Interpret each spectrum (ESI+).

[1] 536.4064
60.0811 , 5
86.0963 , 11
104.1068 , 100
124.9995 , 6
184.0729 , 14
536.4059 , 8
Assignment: Probably LPC O-20:1, C28H58NO6P, as [M+H]+. Confidence 0.87. RT 7.3 min.
Peak formulas, by exact mass: 60.0811 C3H10N+ | 86.0963 C5H12N+ | 104.1068 C5H14NO+ | 124.9995 C2H6O4P+ | 184.0729 C5H15NO4P+ | 536.4059 C28H59NO6P+ precursor

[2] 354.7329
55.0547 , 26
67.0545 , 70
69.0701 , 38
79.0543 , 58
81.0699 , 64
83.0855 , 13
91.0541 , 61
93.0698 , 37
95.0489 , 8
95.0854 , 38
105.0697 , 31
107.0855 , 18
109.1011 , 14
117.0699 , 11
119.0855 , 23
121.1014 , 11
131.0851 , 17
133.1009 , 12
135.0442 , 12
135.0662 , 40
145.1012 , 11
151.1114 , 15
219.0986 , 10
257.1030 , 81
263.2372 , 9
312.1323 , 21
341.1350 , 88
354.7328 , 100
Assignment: Fragments with one fitting formula: 151.1114 C10H15O+, 145.1012 C11H13+, 135.0662 C6H7N4+, 133.1009 C10H13+, 131.0851 C10H11+, 119.0855 C9H11+, 117.0699 C9H9+, 109.1011 C8H13+, 107.0855 C8H11+, 105.0697 C8H9+, 95.0854 C7H11+, 95.0489 C6H7O+, 93.0698 C7H9+, 91.0541 C7H7+, 83.0855 C6H11+, 81.0699 C6H9+, 79.0543 C6H7+, 69.0701 C5H9+, 67.0545 C5H7+. RT 7.2 min.

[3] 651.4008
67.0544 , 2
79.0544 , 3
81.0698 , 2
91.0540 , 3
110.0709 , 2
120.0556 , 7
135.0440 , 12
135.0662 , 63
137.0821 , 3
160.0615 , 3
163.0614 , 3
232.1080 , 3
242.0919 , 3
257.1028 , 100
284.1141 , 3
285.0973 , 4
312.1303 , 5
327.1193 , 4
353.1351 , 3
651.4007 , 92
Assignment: Fragments with one fitting formula: 135.0662 C6H7N4+, 120.0556 C6H6N3+. RT 7.4 min.

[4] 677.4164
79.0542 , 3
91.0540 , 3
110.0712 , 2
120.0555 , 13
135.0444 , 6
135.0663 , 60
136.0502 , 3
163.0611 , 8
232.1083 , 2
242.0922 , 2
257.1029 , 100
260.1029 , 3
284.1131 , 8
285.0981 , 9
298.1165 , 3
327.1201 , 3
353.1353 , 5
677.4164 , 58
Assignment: Fragments with one fitting formula: 135.0663 C6H7N4+, 120.0555 C6H6N3+. RT 7.6 min.

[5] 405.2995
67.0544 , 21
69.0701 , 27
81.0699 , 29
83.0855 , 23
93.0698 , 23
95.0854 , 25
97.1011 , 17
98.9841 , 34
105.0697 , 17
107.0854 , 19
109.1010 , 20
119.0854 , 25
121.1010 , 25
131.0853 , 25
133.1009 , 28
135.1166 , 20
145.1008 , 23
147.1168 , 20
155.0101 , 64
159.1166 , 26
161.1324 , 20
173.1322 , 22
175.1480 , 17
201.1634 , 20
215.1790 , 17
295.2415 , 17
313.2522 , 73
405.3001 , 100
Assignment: C25H41O4+; most likely C25H40O4 as [M+H]+. No structure assigned. Class: Glycerolipids. Confidence 0.90. RT 7.6 min.
Peak formulas, by exact mass: 67.0544 C5H7+ | 69.0701 C5H9+ | 81.0699 C6H9+ | 83.0855 C6H11+ | 93.0698 C7H9+ | 95.0854 C7H11+ | 97.1011 C7H13+ | 105.0697 C8H9+ | 107.0854 C8H11+ | 109.1010 C8H13+ | 119.0854 C9H11+ | 131.0853 C10H11+ | 133.1009 C10H13+ | 135.1166 C10H15+ | 145.1008 C11H13+ | 147.1168 C11H15+ | 159.1166 C12H15+ | 161.1324 C12H17+ | 173.1322 C13H17+ | 175.1480 C13H19+ | 201.1634 C15H21+ | 215.1790 C16H23+ | 295.2415 C22H31+ | 313.2522 C22H33O+ | 405.3001 C25H41O4+ precursor

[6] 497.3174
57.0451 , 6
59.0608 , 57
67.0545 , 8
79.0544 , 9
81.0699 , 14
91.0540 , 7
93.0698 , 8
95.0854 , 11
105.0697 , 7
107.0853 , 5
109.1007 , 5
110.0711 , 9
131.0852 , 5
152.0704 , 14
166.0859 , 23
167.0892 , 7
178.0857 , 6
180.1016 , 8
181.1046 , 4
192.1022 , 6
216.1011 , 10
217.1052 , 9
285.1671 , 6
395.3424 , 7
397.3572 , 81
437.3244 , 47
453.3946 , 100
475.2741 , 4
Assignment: Fragments with one fitting formula: 152.0704 C8H10NO2+, 110.0711 C5H8N3+, 109.1007 C8H13+, 105.0697 C8H9+, 95.0854 C7H11+, 93.0698 C7H9+, 91.0540 C7H7+, 81.0699 C6H9+, 79.0544 C6H7+, 67.0545 C5H7+, 59.0608 C2H7N2+, 57.0451 C2H5N2+. RT 7.6 min.

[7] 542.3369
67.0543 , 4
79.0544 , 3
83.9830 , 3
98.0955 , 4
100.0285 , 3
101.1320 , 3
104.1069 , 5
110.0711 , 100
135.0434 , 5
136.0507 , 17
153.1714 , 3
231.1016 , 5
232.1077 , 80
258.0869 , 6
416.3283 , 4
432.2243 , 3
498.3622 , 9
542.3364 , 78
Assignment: Fragments with one fitting formula: 110.0711 C5H8N3+, 104.1069 C5H14NO+. Tentative formulas, best first: C34H44N3O3+ (score 0.34, explains 69%). RT 7.2 min.

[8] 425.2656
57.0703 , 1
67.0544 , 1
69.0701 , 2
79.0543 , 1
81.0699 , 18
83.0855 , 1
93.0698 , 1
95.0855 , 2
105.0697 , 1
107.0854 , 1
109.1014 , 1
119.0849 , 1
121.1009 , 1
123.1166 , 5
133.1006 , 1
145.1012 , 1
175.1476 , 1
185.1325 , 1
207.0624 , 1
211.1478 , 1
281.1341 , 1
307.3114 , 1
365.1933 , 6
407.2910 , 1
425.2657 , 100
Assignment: Fragments with one fitting formula: 123.1166 C9H15+, 107.0854 C8H11+, 95.0855 C7H11+, 81.0699 C6H9+, 69.0701 C5H9+. RT 7.3 min.

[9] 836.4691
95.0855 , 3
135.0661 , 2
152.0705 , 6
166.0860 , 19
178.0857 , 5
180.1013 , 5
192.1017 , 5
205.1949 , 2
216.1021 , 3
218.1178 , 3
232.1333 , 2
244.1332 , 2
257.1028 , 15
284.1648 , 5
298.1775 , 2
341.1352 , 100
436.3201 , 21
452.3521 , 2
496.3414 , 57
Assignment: Fragments with one fitting formula: 166.0860 C9H12NO2+, 152.0705 C8H10NO2+. RT 7.5 min.

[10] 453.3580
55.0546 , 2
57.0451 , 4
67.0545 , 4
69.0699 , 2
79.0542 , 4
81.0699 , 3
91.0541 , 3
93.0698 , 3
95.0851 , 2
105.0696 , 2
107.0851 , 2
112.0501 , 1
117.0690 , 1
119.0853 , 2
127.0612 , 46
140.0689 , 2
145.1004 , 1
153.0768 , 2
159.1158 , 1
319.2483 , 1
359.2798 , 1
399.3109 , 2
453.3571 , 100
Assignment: Tentative formulas, best first: C28H45N4O+ (score 0.84, explains 97%). If right, neutral C28H44N4O, [M+H]+. If C28H45N4O+: assigned ions: 399.3109 C24H39N4O+, 153.0768 C6H9N4O+, 127.0612 C4H7N4O+, 105.0696 C8H9+, 95.0851 C7H11+, 93.0698 C7H9+, 91.0541 C7H7+, 81.0699 C6H9+, 79.0542 C6H7+, 67.0545 C5H7+, 57.0451 C2H5N2+. RT 7.3 min.

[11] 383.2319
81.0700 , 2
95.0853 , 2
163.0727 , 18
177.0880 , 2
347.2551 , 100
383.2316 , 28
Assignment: Tentative composition C20H37ClNaO3+. Confidence 0.66. RT 7.2 min.
Peak formulas, by exact mass: 163.0727 C8H12NaO2+ | 347.2551 C20H36NaO3+ | 383.2316 C20H37ClNaO3+ precursor

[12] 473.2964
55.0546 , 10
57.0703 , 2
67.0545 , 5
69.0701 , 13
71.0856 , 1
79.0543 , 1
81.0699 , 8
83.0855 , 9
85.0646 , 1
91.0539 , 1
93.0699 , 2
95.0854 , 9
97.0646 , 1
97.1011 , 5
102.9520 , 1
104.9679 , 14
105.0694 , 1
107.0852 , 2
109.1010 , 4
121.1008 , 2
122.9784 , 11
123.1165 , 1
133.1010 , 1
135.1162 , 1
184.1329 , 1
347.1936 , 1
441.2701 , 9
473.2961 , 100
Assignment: Neutral losses: CH4O to 441.2701. Fragments with one fitting formula: 133.1010 C10H13+, 123.1165 C9H15+, 109.1010 C8H13+, 107.0852 C8H11+, 105.0694 C8H9+, 97.1011 C7H13+, 97.0646 C6H9O+, 95.0854 C7H11+, 93.0699 C7H9+, 91.0539 C7H7+, 85.0646 C5H9O+, 83.0855 C6H11+, 81.0699 C6H9+, 79.0543 C6H7+, 71.0856 C5H11+, 69.0701 C5H9+, 67.0545 C5H7+, 55.0546 C4H7+. RT 7.4 min.

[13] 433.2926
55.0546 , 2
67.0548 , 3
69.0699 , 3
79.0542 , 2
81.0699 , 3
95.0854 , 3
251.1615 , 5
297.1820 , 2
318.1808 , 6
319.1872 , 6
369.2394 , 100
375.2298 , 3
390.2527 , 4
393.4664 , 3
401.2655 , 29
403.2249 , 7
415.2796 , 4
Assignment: Neutral losses: CH4O to 401.2655. Tentative formulas, best first: C24H42NaO5+ (score 0.27, explains 64%). RT 7.5 min.

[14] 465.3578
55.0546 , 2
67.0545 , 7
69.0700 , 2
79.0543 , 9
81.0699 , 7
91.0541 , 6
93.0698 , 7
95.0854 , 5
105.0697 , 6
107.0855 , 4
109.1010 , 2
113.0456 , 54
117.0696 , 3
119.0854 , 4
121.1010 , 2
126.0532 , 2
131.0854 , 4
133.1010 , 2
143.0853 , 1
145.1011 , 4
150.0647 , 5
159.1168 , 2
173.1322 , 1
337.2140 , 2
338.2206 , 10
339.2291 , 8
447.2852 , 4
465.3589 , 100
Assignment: Fragments with one fitting formula: 145.1011 C11H13+, 131.0854 C10H11+, 119.0854 C9H11+, 117.0696 C9H9+, 107.0855 C8H11+, 105.0697 C8H9+, 95.0854 C7H11+, 93.0698 C7H9+, 91.0541 C7H7+, 81.0699 C6H9+, 79.0543 C6H7+, 67.0545 C5H7+. RT 7.5 min.

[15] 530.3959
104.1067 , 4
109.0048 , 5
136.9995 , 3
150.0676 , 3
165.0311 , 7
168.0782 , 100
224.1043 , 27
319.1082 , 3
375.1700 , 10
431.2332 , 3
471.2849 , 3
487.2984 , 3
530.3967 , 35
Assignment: Tentative formulas, best first: C29H57NO5P+ (score 0.53, explains 70%). If right, neutral C29H56NO5P, [M+H]+. If C29H57NO5P+: assigned ions: 224.1043 C8H19NO4P+, 168.0782 C5H15NO3P+, 165.0311 C5H10O4P+, 109.0048 C2H6O3P+, 104.1067 C5H14NO+. RT 7.2 min.

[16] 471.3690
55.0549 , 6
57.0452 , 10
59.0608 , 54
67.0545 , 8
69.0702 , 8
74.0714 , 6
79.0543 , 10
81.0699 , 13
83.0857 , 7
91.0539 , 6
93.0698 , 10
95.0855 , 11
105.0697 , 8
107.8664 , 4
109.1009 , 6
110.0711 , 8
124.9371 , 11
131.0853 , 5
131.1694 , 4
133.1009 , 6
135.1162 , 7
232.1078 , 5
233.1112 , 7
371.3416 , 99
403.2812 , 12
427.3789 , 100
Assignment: Tentative composition C28H47N4O2+. Confidence 0.53. RT 7.5 min.
Peak formulas, by exact mass: 55.0549 C4H7+ | 57.0452 C2H5N2+ | 59.0608 C2H7N2+ | 67.0545 C5H7+ | 69.0702 C5H9+ | 79.0543 C6H7+ | 81.0699 C6H9+ | 83.0857 C6H11+ | 91.0539 C7H7+ | 93.0698 C7H9+ | 95.0855 C7H11+ | 105.0697 C8H9+ | 109.1009 C8H13+ | 110.0711 C5H8N3+ | 131.0853 C10H11+ | 133.1009 C10H13+ | 135.1162 C10H15+ | 232.1078 C12H14N3O2+ | 371.3416 C25H43N2+ | 427.3789 C27H47N4+

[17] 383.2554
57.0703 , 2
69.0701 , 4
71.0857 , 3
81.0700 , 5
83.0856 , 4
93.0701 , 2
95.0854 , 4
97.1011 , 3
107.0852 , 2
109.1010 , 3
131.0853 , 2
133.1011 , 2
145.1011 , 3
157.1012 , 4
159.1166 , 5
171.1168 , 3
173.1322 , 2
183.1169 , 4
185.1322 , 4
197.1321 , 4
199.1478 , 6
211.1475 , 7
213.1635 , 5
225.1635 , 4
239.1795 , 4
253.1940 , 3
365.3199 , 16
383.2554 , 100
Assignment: Tentative composition C23H36NaO3+. This ion alone may not settle the call. Confidence 0.82. RT 7.6 min.
Peak formulas, by exact mass: 57.0703 C4H9+ | 69.0701 C5H9+ | 71.0857 C5H11+ | 81.0700 C6H9+ | 83.0856 C6H11+ | 93.0701 C7H9+ | 95.0854 C7H11+ | 97.1011 C7H13+ | 107.0852 C8H11+ | 109.1010 C8H13+ | 131.0853 C10H11+ | 133.1011 C10H13+ | 145.1011 C11H13+ | 157.1012 C12H13+ | 159.1166 C12H15+ | 171.1168 C13H15+ | 173.1322 C13H17+ | 183.1169 C14H15+ | 185.1322 C14H17+ | 197.1321 C15H17+ | 199.1478 C15H19+ | 211.1475 C16H19+ | 213.1635 C16H21+ | 225.1635 C17H21+ | 239.1795 C18H23+ | 253.1940 C19H25+ | 383.2554 C23H36NaO3+ precursor

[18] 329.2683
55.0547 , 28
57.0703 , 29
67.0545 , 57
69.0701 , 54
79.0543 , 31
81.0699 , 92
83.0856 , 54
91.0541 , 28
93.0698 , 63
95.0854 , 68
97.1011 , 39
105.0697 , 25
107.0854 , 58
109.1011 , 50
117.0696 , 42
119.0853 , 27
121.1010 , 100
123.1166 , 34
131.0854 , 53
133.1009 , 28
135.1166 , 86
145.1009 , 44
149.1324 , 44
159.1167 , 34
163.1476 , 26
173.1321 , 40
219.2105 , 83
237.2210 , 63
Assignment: C19H37O4+; most likely C19H36O4 as [M+H]+. No structure assigned. Confidence 0.91. RT 7.2 min.
Peak formulas, by exact mass: 55.0547 C4H7+ | 57.0703 C4H9+ | 67.0545 C5H7+ | 69.0701 C5H9+ | 79.0543 C6H7+ | 81.0699 C6H9+ | 83.0856 C6H11+ | 91.0541 C7H7+ | 93.0698 C7H9+ | 95.0854 C7H11+ | 97.1011 C7H13+ | 105.0697 C8H9+ | 107.0854 C8H11+ | 109.1011 C8H13+ | 117.0696 C9H9+ | 119.0853 C9H11+ | 123.1166 C9H15+ | 131.0854 C10H11+ | 133.1009 C10H13+ | 135.1166 C10H15+ | 145.1009 C11H13+ | 149.1324 C11H17+ | 159.1167 C12H15+ | 163.1476 C12H19+ | 173.1321 C13H17+ | 219.2105 C16H27+ | 237.2210 C16H29O+

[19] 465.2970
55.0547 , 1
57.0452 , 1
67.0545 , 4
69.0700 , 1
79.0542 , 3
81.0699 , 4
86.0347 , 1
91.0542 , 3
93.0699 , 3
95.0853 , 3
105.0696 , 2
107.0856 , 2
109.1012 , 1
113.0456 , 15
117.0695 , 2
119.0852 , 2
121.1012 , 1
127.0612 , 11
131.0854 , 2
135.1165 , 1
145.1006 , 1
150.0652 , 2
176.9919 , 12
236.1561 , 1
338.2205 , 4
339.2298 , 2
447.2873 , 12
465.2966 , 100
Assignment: Ion formula C28H42NaO4+; adduct and structure open. This ion alone may not settle the call. Confidence 0.90. RT 7.3 min.
Peak formulas, by exact mass: 55.0547 C4H7+ | 67.0545 C5H7+ | 69.0700 C5H9+ | 79.0542 C6H7+ | 81.0699 C6H9+ | 91.0542 C7H7+ | 93.0699 C7H9+ | 95.0853 C7H11+ | 105.0696 C8H9+ | 107.0856 C8H11+ | 109.1012 C8H13+ | 117.0695 C9H9+ | 119.0852 C9H11+ | 131.0854 C10H11+ | 135.1165 C10H15+ | 145.1006 C11H13+ | 338.2205 C21H31NaO2+• | 339.2298 C21H32NaO2+ | 447.2873 C28H40NaO3+ | 465.2966 C28H42NaO4+ precursor

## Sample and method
Source given for the study: environmental samples
Mass spectrometer: Q Exactive
Method: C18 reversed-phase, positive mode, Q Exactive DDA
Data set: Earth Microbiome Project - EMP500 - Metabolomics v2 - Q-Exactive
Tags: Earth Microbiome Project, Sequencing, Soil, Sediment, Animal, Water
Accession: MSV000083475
